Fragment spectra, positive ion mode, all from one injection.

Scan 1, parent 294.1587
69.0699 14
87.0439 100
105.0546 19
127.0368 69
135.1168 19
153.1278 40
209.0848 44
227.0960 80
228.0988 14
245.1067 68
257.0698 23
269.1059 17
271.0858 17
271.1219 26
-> Reads as metal adduct ion. (p = 0.60). Retention 1105 s.

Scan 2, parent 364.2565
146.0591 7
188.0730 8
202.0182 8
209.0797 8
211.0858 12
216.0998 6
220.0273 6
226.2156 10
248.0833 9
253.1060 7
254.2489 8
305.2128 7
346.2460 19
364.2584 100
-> Mass differences fit H2O to 346.2460. Formula: undetermined. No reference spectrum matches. Retention 1108 s.

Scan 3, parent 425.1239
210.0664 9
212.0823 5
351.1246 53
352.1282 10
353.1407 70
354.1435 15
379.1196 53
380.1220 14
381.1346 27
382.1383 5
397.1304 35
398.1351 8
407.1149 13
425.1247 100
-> C24H17N4O4+; most likely C24H16N4O4 as [M+H]+. No structure assigned. (p = 0.85). Retention 1109 s.
Annotated peaks: 210.0664 C12H8N3O+; 212.0823 C12H10N3O+; 351.1246 C22H15N4O+ (loss of C2H2O3); 353.1407 C22H17N4O+ (loss of C2O3); 379.1196 C23H15N4O2+ (loss of CH2O2); 381.1346 C23H17N4O2+ (loss of CO2); 397.1304 C23H17N4O3+ (loss of CO); 407.1149 C24H15N4O3+ (loss of H2O); 425.1247 C24H17N4O4+ precursor

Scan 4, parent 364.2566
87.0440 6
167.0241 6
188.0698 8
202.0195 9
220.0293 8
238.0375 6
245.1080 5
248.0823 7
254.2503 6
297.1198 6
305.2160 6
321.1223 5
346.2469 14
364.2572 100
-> Mass differences fit H2O to 346.2469. Fragments with one fitting formula: 87.0440 C4H7O2+. Formula: undetermined. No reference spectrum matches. Retention 1109 s.

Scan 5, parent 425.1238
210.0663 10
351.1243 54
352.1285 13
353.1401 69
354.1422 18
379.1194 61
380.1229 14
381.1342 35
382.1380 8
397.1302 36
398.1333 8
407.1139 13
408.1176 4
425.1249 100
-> C24H17N4O4+; most likely C24H16N4O4 as [M+H]+. No structure assigned. (p = 0.85). Retention 1110 s.
Annotated peaks: 210.0663 C12H8N3O+; 351.1243 C22H15N4O+ (loss of C2H2O3); 353.1401 C22H17N4O+ (loss of C2O3); 379.1194 C23H15N4O2+ (loss of CH2O2); 381.1342 C23H17N4O2+ (loss of CO2); 397.1302 C23H17N4O3+ (loss of CO); 407.1139 C24H15N4O3+ (loss of H2O); 425.1249 C24H17N4O4+ precursor

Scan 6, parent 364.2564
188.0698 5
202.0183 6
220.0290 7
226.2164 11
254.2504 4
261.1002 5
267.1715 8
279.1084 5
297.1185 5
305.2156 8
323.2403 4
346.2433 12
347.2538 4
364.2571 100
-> Formula: undetermined. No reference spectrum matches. Retention 1110 s.

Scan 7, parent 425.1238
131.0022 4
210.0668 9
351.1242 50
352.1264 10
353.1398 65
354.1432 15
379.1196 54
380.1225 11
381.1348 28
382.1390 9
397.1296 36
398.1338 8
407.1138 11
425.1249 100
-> C24H17N4O4+; most likely C24H16N4O4 as [M+H]+. No structure assigned. (p = 0.85). Retention 1112 s.
Annotated peaks: 210.0668 C12H8N3O+; 351.1242 C22H15N4O+ (loss of C2H2O3); 353.1398 C22H17N4O+ (loss of C2O3); 379.1196 C23H15N4O2+ (loss of CH2O2); 381.1348 C23H17N4O2+ (loss of CO2); 397.1296 C23H17N4O3+ (loss of CO); 407.1138 C24H15N4O3+ (loss of H2O); 425.1249 C24H17N4O4+ precursor

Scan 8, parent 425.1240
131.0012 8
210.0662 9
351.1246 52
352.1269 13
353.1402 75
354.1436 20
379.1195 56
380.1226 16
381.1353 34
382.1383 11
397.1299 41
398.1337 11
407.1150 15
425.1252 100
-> C24H17N4O4+; most likely C24H16N4O4 as [M+H]+. No structure assigned. (p = 0.85). Retention 1113 s.
Annotated peaks: 210.0662 C12H8N3O+; 351.1246 C22H15N4O+ (loss of C2H2O3); 353.1402 C22H17N4O+ (loss of C2O3); 379.1195 C23H15N4O2+ (loss of CH2O2); 381.1353 C23H17N4O2+ (loss of CO2); 397.1299 C23H17N4O3+ (loss of CO); 407.1150 C24H15N4O3+ (loss of H2O); 425.1252 C24H17N4O4+ precursor

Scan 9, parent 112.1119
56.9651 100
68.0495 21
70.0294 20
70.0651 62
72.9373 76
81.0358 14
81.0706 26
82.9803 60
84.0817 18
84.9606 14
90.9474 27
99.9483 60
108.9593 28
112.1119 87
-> C7H14N+; most likely C7H13N as [M+H]+. No structure assigned. Much of the strong signal is not assigned to this ion. Retention 1114 s.

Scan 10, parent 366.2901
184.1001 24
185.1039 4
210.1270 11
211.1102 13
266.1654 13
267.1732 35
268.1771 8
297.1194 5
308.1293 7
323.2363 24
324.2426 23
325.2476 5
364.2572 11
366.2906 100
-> Tentative formulas, best first: C24H36N3+ (54% of fragment height). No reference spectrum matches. Retention 1115 s.

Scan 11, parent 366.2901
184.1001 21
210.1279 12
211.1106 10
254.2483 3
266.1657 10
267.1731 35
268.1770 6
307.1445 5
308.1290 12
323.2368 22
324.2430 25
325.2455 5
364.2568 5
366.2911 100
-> Mass differences fit C3H6 to 324.2430. Tentative formulas, best first: C24H36N3+ (57% of fragment height). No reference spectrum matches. Retention 1116 s.

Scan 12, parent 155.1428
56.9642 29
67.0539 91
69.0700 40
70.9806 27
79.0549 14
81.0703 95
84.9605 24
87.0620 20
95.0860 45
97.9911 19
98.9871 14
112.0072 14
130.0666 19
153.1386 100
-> Composition C10H19O+; not identified further. Much of the strong signal is not assigned to this ion. Retention 1118 s.

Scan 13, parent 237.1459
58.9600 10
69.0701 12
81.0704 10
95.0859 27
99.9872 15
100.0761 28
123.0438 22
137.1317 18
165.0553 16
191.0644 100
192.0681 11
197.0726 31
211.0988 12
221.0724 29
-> Best ion formula, uncertain: C12H22NaO3+. This spectrum alone may not be enough to confirm it. Much of the strong signal is not assigned to this ion. Retention 1119 s.

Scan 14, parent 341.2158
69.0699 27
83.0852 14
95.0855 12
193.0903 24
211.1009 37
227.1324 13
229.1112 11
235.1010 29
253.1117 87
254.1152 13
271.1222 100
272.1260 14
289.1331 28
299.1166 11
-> Reads as metal adduct ion. (p = 0.52). Retention 1121 s.

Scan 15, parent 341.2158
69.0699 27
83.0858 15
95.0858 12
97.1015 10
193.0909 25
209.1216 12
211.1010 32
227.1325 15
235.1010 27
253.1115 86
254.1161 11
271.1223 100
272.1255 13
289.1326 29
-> Reads as metal adduct ion. (p = 0.52). Retention 1122 s.

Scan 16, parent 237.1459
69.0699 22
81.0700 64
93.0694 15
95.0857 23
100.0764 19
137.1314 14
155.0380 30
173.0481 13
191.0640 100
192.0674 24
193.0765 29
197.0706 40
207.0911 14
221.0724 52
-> Best ion formula, uncertain: C12H22NaO3+. This spectrum alone may not be enough to confirm it. Much of the strong signal is not assigned to this ion. Retention 1123 s.

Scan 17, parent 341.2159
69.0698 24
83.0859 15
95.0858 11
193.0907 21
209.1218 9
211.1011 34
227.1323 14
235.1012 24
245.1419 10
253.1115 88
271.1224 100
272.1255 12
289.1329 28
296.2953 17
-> Reads as metal adduct ion. (p = 0.52). Retention 1124 s.

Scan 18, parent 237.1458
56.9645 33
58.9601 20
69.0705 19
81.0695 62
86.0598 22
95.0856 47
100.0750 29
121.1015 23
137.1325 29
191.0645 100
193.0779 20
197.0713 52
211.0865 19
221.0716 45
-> Best ion formula, uncertain: C12H22NaO3+. This spectrum alone may not be enough to confirm it. Much of the strong signal is not assigned to this ion. Retention 1124 s.

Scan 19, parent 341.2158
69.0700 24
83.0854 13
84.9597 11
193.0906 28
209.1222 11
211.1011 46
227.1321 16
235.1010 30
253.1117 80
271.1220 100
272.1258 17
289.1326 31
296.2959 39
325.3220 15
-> Reads as metal adduct ion. (p = 0.52). Retention 1126 s.

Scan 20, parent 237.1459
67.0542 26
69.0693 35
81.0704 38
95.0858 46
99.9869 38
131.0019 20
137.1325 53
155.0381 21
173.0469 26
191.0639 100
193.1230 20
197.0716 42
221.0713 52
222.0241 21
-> Best ion formula, uncertain: C12H22NaO3+. This spectrum alone may not be enough to confirm it. Much of the strong signal is not assigned to this ion. Retention 1126 s.

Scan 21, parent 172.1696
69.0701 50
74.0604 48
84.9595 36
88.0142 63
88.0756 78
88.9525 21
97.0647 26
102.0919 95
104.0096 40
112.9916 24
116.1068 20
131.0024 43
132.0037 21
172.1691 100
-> C10H22NO+; most likely C10H21NO as [M+H]+. No structure assigned. Retention 1128 s.

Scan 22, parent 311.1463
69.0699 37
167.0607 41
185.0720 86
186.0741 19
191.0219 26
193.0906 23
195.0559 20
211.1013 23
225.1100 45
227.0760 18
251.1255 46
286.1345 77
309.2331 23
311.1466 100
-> Best ion formula, uncertain: C14H24NaO6+. A better scan would help confirm this. Much of the strong signal is not assigned to this ion. Retention 1129 s.

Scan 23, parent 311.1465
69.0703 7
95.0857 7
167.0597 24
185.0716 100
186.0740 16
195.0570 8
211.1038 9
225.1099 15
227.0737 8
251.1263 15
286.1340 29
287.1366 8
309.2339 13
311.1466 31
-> Best ion formula, uncertain: C14H24NaO6+. A better scan would help confirm this. Much of the strong signal is not assigned to this ion. Retention 1130 s.

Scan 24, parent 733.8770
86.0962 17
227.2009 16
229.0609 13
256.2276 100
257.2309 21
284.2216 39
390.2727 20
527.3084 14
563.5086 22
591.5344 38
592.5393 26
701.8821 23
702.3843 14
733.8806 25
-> Fragments with one fitting formula: 86.0962 C5H12N+. Formula: undetermined. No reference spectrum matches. Retention 1149 s.

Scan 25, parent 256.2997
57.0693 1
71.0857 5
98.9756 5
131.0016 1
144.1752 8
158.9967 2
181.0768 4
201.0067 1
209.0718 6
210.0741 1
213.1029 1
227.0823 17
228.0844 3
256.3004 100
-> Best ion formula, uncertain: C17H38N+. Retention 1154 s.

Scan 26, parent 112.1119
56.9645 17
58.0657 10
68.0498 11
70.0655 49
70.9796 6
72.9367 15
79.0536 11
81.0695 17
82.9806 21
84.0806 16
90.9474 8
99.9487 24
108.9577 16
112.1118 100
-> C7H14N+; most likely C7H13N as [M+H]+. No structure assigned. Retention 1156 s.

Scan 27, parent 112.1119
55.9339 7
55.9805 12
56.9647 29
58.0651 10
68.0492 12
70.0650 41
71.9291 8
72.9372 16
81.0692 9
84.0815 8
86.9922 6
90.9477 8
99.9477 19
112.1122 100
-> C7H14N+; most likely C7H13N as [M+H]+. No structure assigned. Retention 1156 s.

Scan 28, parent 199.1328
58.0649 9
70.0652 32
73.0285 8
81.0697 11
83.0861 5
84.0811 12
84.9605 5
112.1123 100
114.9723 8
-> Fragments with one fitting formula: 81.0697 C6H9+, 73.0285 C3H5O2+. Formula: undetermined. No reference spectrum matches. Retention 1160 s.

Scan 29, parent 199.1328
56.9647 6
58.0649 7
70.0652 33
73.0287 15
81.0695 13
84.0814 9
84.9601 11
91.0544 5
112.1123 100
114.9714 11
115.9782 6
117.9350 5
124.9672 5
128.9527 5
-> Fragments with one fitting formula: 81.0695 C6H9+, 73.0287 C3H5O2+. Formula: undetermined. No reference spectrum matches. Retention 1162 s.

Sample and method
Sample origin: Pseudomonas fluorescens
MS platform: maXis
Preparation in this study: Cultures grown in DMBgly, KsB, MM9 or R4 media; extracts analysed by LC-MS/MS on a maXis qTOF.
Run details: medium: DMBgly; strain: Pf0-1 LK194 Gac+
Title: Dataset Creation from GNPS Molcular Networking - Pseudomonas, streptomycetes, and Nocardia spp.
